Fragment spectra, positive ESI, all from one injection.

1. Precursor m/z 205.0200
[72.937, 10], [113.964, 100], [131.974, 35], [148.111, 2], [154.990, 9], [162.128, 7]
Likely inorganic or metal-containing ion. (p = 0.80). tR 6.6 min.

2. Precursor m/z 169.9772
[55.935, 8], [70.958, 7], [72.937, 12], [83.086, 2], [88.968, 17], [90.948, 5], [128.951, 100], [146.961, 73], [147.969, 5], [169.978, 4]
Likely inorganic or metal-containing ion. (p = 0.80). tR 6.6 min.

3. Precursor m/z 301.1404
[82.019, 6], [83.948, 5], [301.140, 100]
Ion formula C16H22NaO4+; adduct and structure open. Another ion of the same compound would help confirm this. tR 6.7 min.

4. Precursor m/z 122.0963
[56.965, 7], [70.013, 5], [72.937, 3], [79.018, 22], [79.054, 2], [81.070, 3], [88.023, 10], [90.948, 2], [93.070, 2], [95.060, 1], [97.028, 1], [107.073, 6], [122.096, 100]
Likely formula C8H11N ([M+H]+, ion C8H12N+). tR 6.7 min.

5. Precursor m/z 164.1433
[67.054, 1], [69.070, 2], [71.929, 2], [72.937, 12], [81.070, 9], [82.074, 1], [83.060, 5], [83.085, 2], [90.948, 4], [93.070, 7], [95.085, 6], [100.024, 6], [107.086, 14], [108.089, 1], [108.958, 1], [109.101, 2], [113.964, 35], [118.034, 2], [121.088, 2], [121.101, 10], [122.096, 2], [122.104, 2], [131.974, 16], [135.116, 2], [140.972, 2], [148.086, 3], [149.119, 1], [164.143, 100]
Likely inorganic or metal-containing ion. This scan alone may not settle the call. (p = 0.78). tR 6.7 min.

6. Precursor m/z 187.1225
[51.977, 1], [60.891, 1], [83.086, 3] = C6H11+ (loss of C6H4N2), [88.022, 12], [93.070, 2] = C7H9+ (loss of C5H6N2), [98.884, 1], [106.860, 1], [107.085, 2] = C8H11+ (loss of C4H4N2), [122.964, 3], [131.086, 10] = C10H11+ (loss of C2H4N2), [145.101, 16] = C11H13+ (loss of CH2N2), [159.116, 4], [187.123, 100] = C12H15N2+ precursor
Likely formula C12H14N2 ([M+H]+, ion C12H15N2+). This scan alone may not settle the call. (p = 0.71). tR 6.7 min.

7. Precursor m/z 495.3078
[67.055, 2], [69.070, 2], [81.070, 9] = C6H9+, [83.086, 2], [95.085, 8] = C7H11+, [97.101, 4] = C7H13+, [98.984, 64] = H4O4P+, [109.101, 7] = C8H13+, [137.132, 2], [155.010, 100] = C3H8O5P+, [173.021, 21] = C3H10O6P+, [229.047, 12] = C6H14O7P+
Likely formula C24H47O8P ([M+H]+, ion C24H48O8P+). Class: Glycerophospholipids. (p = 0.99). tR 6.8 min.

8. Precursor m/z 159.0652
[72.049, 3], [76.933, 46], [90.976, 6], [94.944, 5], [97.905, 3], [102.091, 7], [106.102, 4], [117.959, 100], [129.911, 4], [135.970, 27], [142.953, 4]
Likely inorganic or metal-containing ion. (p = 0.80). tR 6.8 min.

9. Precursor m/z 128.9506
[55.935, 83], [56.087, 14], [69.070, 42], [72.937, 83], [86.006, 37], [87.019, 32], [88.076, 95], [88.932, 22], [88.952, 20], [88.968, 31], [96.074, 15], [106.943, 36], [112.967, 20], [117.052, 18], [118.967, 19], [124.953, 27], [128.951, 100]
Probably not a sample metabolite as such: iron adduct ion, FeC2H3NO2+. (p = 0.97). tR 6.8 min.

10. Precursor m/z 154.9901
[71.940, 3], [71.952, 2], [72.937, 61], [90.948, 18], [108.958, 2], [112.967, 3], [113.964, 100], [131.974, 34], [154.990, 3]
Likely inorganic or metal-containing ion. (p = 0.80). tR 6.9 min.

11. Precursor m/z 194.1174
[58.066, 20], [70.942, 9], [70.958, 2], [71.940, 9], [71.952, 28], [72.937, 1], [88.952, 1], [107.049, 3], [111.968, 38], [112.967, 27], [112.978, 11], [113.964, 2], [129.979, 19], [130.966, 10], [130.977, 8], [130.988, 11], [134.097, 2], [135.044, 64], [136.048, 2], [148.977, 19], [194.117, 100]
Likely formula C11H16NO2 ([M]+, ion C11H16NO2+). tR 6.9 min.

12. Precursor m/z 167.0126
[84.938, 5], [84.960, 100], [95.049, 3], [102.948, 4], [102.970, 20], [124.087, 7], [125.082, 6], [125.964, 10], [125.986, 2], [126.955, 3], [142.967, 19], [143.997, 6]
Likely inorganic or metal-containing ion. (p = 0.80). tR 6.9 min.

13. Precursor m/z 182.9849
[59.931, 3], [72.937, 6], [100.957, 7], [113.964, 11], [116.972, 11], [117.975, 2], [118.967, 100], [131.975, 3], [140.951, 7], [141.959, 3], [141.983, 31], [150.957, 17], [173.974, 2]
Likely inorganic or metal-containing ion. (p = 0.80). tR 6.9 min.

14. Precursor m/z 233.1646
[82.887, 5], [132.079, 5], [143.935, 5], [147.957, 5], [148.112, 17] = C10H14N+ (loss of C4H7NO), [174.127, 23] = C12H16N+ (loss of C2H5NO), [233.166, 100] = C14H21N2O+ precursor
Likely formula C14H20N2O ([M+H]+, ion C14H21N2O+). (p = 0.86). tR 6.9 min.
Structure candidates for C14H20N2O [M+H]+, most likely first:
  N-methyl-2-propyl-3,4-dihydro-1H-isoquinoline-3-carboxamide, CCCN1Cc2ccccc2CC1C(=O)NC (11%)
  something else (89%)

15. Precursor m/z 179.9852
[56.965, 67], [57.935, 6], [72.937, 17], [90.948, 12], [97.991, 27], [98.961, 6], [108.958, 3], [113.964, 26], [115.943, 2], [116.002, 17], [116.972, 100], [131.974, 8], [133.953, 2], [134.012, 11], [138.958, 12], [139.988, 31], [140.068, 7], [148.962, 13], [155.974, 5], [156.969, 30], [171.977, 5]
Likely inorganic or metal-containing ion. (p = 0.80). tR 6.9 min.

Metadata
Source: Rattus
Acquired on: Q Exactive
Study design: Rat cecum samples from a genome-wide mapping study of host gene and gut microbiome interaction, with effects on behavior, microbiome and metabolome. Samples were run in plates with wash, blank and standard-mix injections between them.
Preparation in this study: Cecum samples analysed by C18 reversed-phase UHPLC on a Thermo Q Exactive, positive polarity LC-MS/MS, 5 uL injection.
Material: cecum
Method: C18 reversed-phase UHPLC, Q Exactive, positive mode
Title: SEED - Rat Cecum
Accession: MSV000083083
